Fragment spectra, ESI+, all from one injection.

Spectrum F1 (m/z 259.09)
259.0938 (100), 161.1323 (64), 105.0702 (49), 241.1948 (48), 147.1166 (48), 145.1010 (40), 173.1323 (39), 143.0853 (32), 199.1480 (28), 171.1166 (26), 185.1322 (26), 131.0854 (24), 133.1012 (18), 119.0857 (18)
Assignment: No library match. Formula: undetermined. Small ions: 171.1166 C13H15+, 147.1166 C11H15+, 145.1010 C11H13+, 143.0853 C11H11+, 131.0854 C10H11+, 119.0857 C9H11+, 105.0702 C8H9+. Observed at 3.8 min.

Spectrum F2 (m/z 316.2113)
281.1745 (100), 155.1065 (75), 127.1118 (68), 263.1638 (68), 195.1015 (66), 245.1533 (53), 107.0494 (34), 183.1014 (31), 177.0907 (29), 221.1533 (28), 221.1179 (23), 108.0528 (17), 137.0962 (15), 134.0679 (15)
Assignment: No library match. Formula: undetermined. Small ions: 155.1065 C9H15O2+, 137.0962 C9H13O+, 127.1118 C8H15O+, 107.0494 C7H7O+. Observed at 3.3 min.

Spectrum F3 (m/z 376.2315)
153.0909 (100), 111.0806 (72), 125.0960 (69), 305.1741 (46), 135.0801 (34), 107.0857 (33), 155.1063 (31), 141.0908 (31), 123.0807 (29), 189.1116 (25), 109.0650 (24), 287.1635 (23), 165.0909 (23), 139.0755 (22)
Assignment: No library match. Formula: undetermined. Small ions: 141.0908 C8H13O2+, 125.0960 C8H13O+, 123.0807 C8H11O+, 111.0806 C7H11O+, 109.0650 C7H9O+, 107.0857 C8H11+. Observed at 3.3 min.

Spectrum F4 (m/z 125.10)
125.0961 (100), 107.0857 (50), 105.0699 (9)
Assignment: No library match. Formula: undetermined. Observed at 3.4 min.

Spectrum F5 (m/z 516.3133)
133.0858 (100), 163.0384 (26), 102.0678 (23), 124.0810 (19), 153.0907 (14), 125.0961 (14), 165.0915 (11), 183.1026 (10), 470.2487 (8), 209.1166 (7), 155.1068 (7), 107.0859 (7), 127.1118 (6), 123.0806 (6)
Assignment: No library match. Formula: undetermined. Small ions: 165.0915 C10H13O2+, 155.1068 C9H15O2+, 127.1118 C8H15O+, 125.0961 C8H13O+, 123.0806 C8H11O+, 107.0859 C8H11+. Observed at 3.2 min.

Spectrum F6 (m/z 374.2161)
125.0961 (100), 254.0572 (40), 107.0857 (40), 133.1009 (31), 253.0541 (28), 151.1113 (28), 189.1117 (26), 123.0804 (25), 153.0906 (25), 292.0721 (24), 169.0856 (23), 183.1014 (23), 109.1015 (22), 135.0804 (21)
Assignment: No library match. Formula: undetermined. Small ions: 135.0804 C9H11O+, 125.0961 C8H13O+, 123.0804 C8H11O+, 109.1015 C8H13+, 107.0857 C8H11+. Observed at 4.0 min.

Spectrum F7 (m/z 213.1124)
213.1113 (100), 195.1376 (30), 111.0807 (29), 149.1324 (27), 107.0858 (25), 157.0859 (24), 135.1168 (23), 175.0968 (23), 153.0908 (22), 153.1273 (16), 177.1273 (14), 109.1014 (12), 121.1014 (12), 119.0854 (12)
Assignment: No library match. Formula: undetermined. Small ions: 157.0859 C8H13O3+, 153.1273 C10H17O+, 135.1168 C10H15+, 119.0854 C9H11+, 111.0807 C7H11O+, 109.1014 C8H13+, 107.0858 C8H11+. Observed at 3.7 min.

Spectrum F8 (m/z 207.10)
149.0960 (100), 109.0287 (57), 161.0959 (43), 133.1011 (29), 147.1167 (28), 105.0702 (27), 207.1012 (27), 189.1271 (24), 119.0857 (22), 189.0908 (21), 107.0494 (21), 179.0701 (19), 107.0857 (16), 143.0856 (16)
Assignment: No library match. Formula: undetermined. Small ions: 149.0960 C10H13O+, 147.1167 C11H15+, 143.0856 C11H11+, 119.0857 C9H11+, 109.0287 C6H5O2+, 107.0857 C8H11+, 107.0494 C7H7O+, 105.0702 C8H9+. Observed at 3.2 min.

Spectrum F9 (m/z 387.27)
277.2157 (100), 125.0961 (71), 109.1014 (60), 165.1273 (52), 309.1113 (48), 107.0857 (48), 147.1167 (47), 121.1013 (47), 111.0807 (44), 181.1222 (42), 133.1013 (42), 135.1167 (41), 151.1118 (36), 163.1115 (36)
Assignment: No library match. Formula: undetermined. Small ions: 165.1273 C11H17O+, 163.1115 C11H15O+, 151.1118 C10H15O+, 147.1167 C11H15+, 135.1167 C10H15+, 125.0961 C8H13O+, 111.0807 C7H11O+, 109.1014 C8H13+, 107.0857 C8H11+. Observed at 3.6 min.

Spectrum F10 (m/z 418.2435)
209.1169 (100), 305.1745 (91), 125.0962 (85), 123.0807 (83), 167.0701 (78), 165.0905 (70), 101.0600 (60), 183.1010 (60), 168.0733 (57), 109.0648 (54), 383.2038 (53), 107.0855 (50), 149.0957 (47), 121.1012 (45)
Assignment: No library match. Formula: undetermined. Small ions: 125.0962 C8H13O+, 123.0807 C8H11O+, 109.0648 C7H9O+, 107.0855 C8H11+, 101.0600 C5H9O2+. Observed at 3.5 min.

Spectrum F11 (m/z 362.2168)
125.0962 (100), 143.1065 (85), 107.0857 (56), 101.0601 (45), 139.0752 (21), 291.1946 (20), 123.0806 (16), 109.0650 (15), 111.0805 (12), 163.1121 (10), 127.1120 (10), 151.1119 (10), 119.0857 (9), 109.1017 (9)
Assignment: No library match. Formula: undetermined. Small ions: 163.1121 C11H15O+, 151.1119 C10H15O+, 143.1065 C8H15O2+, 127.1120 C8H15O+, 125.0962 C8H13O+, 123.0806 C8H11O+, 119.0857 C9H11+, 111.0805 C7H11O+, 109.1017 C8H13+, 109.0650 C7H9O+, 107.0857 C8H11+, 101.0601 C5H9O2+. Observed at 3.3 min.

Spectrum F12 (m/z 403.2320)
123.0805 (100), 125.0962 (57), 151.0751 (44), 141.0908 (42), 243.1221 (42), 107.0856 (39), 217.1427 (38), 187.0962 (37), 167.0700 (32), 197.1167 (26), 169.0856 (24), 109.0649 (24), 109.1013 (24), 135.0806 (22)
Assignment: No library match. Formula: undetermined. Small ions: 141.0908 C8H13O2+, 135.0806 C9H11O+, 125.0962 C8H13O+, 123.0805 C8H11O+, 109.1013 C8H13+, 109.0649 C7H9O+, 107.0856 C8H11+. Observed at 3.5 min.

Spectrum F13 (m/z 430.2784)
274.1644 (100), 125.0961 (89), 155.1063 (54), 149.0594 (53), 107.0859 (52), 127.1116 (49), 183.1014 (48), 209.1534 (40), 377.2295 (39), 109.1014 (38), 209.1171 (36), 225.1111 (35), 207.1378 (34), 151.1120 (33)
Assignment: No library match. Formula: undetermined. Small ions: 151.1120 C10H15O+, 127.1116 C8H15O+, 125.0961 C8H13O+, 109.1014 C8H13+, 107.0859 C8H11+. Observed at 3.9 min.

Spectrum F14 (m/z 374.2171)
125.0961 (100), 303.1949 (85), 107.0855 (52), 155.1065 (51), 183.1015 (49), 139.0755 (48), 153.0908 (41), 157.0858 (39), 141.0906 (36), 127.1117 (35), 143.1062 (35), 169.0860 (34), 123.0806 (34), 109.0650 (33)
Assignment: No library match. Formula: undetermined. Small ions: 157.0858 C8H13O3+, 155.1065 C9H15O2+, 127.1117 C8H15O+, 125.0961 C8H13O+, 123.0806 C8H11O+, 109.0650 C7H9O+, 107.0855 C8H11+. Observed at 3.5 min.

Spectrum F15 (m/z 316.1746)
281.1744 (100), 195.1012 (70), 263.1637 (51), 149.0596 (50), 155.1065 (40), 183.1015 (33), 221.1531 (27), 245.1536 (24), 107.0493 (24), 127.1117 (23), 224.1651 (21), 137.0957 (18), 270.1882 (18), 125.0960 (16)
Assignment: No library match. Formula: undetermined. Small ions: 155.1065 C9H15O2+, 127.1117 C8H15O+, 125.0960 C8H13O+, 107.0493 C7H7O+. Observed at 3.2 min.

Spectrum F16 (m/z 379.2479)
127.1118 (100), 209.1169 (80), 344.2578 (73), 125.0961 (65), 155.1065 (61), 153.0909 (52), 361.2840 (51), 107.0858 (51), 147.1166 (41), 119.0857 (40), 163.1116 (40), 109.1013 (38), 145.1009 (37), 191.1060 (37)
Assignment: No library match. Formula: undetermined. Small ions: 163.1116 C11H15O+, 155.1065 C9H15O2+, 147.1166 C11H15+, 145.1009 C11H13+, 127.1118 C8H15O+, 125.0961 C8H13O+, 119.0857 C9H11+, 109.1013 C8H13+, 107.0858 C8H11+. Observed at 3.9 min.

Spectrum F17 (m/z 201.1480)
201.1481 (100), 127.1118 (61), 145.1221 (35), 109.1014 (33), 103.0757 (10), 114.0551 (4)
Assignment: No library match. Formula: undetermined. Small ions: 145.1221 C8H17O2+, 127.1118 C8H15O+, 109.1014 C8H13+, 103.0757 C5H11O2+. Observed at 3.8 min.

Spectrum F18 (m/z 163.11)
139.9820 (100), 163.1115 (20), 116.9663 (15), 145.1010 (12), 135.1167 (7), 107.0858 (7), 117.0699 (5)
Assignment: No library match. Formula: undetermined. Small ions: 145.1010 C11H13+, 135.1167 C10H15+, 117.0699 C9H9+, 107.0858 C8H11+. Observed at 3.3 min.

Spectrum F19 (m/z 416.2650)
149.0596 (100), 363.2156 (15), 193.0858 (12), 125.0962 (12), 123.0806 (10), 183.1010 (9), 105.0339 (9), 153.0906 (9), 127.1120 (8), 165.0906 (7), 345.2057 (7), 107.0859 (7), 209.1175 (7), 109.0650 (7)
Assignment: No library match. Formula: undetermined. Small ions: 127.1120 C8H15O+, 125.0962 C8H13O+, 123.0806 C8H11O+, 109.0650 C7H9O+, 107.0859 C8H11+. Observed at 3.4 min.

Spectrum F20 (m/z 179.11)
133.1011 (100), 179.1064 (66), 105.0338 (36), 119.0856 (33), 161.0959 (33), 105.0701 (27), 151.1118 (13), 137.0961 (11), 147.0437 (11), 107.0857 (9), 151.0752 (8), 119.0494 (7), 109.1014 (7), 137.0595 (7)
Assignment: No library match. Formula: undetermined. Observed at 3.2 min.

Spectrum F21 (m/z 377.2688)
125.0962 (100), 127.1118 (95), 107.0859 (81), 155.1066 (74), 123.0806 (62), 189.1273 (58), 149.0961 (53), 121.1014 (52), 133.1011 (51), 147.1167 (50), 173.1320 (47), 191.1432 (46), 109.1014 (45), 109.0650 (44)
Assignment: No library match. Formula: undetermined. Small ions: 173.1320 C13H17+, 155.1066 C9H15O2+, 149.0961 C10H13O+, 147.1167 C11H15+, 127.1118 C8H15O+, 125.0962 C8H13O+, 123.0806 C8H11O+, 109.1014 C8H13+, 109.0650 C7H9O+, 107.0859 C8H11+. Observed at 4.1 min.

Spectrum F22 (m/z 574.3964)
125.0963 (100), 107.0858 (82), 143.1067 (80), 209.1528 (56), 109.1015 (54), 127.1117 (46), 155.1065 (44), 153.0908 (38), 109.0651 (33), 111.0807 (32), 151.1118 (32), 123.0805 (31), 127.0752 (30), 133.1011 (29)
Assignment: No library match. Formula: undetermined. Small ions: 155.1065 C9H15O2+, 151.1118 C10H15O+, 143.1067 C8H15O2+, 127.1117 C8H15O+, 127.0752 C7H11O2+, 125.0963 C8H13O+, 123.0805 C8H11O+, 111.0807 C7H11O+, 109.1015 C8H13+, 109.0651 C7H9O+, 107.0858 C8H11+. Observed at 4.1 min.

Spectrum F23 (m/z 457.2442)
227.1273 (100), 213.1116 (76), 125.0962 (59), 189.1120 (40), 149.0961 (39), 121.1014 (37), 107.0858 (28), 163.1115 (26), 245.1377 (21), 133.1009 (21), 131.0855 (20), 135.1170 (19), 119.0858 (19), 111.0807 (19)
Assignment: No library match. Formula: undetermined. Small ions: 163.1115 C11H15O+, 149.0961 C10H13O+, 135.1170 C10H15+, 131.0855 C10H11+, 125.0962 C8H13O+, 119.0858 C9H11+, 111.0807 C7H11O+, 107.0858 C8H11+. Observed at 4.1 min.

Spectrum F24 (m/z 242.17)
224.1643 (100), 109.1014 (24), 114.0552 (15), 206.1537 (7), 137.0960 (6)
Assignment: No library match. Formula: undetermined. Small ions: 109.1014 C8H13+. Observed at 3.3 min.

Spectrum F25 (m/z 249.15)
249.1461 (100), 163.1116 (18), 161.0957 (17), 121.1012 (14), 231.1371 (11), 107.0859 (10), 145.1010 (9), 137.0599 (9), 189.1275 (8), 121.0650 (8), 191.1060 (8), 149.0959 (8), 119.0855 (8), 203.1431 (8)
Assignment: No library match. Formula: undetermined. Small ions: 163.1116 C11H15O+, 149.0959 C10H13O+, 145.1010 C11H13+, 137.0599 C8H9O2+, 121.0650 C8H9O+, 119.0855 C9H11+, 107.0859 C8H11+. Observed at 3.6 min.

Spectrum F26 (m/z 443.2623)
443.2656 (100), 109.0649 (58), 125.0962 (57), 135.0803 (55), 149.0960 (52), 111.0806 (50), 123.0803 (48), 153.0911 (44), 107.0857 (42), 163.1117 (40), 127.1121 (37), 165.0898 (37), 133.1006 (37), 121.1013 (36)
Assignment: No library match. Formula: undetermined. Small ions: 163.1117 C11H15O+, 149.0960 C10H13O+, 135.0803 C9H11O+, 127.1121 C8H15O+, 125.0962 C8H13O+, 123.0803 C8H11O+, 111.0806 C7H11O+, 109.0649 C7H9O+, 107.0857 C8H11+. Observed at 3.2 min.

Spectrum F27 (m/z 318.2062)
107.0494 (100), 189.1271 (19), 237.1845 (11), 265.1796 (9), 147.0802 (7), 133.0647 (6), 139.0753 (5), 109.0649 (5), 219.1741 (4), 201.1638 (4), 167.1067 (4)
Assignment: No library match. Formula: undetermined. Small ions: 107.0494 C7H7O+. Observed at 3.9 min.

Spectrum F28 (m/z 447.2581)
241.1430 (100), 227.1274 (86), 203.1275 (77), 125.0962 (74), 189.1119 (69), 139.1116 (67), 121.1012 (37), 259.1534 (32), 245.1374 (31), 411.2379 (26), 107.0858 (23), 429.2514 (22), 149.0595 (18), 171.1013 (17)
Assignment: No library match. Formula: undetermined. Small ions: 139.1116 C9H15O+, 125.0962 C8H13O+, 107.0858 C8H11+. Observed at 4.2 min.

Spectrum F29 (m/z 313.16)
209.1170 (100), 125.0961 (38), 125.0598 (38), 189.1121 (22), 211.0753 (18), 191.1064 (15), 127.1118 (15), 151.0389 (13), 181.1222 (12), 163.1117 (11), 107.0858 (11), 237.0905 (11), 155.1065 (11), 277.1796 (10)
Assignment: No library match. Formula: undetermined. Small ions: 163.1117 C11H15O+, 127.1118 C8H15O+, 125.0961 C8H13O+, 125.0598 C7H9O2+, 107.0858 C8H11+. Observed at 3.3 min.

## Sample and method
The study covers: Homo sapiens, Felis catus
Acquired on: qExactive
Extract: 70% methanol swab extract
Method: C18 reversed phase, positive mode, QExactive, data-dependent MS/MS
Data set: Fermentation Festival Samples GNPS
